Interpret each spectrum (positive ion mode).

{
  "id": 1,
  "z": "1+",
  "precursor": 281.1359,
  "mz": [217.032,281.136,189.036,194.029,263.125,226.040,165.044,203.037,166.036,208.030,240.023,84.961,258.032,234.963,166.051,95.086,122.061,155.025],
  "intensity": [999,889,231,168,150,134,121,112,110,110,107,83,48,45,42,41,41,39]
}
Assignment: Tentative composition C13H22NaO5+. A better scan would help confirm this. Much of the strong signal is not assigned to this ion. Observed at 3.7 min.

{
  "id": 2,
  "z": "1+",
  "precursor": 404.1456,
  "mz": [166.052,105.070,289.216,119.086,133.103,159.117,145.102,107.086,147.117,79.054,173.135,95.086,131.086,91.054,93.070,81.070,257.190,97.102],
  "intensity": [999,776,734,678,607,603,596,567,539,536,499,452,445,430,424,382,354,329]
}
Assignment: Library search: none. No formula scored well. Low-mass fragments fit 159.117 C12H15+, 147.117 C11H15+, 145.102 C11H13+, 131.086 C10H11+, 119.086 C9H11+, 107.086 C8H11+, 105.070 C8H9+, 97.102 C7H13+, 95.086 C7H11+, 93.070 C7H9+, 91.054 C7H7+, 81.070 C6H9+, 79.054 C6H7+. Observed at 3.8 min.

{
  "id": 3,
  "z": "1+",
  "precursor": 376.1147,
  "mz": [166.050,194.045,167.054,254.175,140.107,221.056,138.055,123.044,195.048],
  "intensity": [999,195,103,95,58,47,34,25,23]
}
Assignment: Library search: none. Tentative formulas, best first: C17H18N3O7+ 0.67. If right, neutral C17H17N3O7, [M+H]+. Under C17H18N3O7+: fragment formulas: 221.056 C10H9N2O4+, 194.045 C9H8NO4+, 166.050 C8H8NO3+. Observed at 3.8 min.

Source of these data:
Species: Zea mays
Instrument: Q-Exactive
Preparation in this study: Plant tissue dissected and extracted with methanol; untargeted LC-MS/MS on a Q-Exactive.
Material: corn plant tissue
Treatment: untreated control
Extract: methanol
Data set: Corn-Bacillus Interaction V
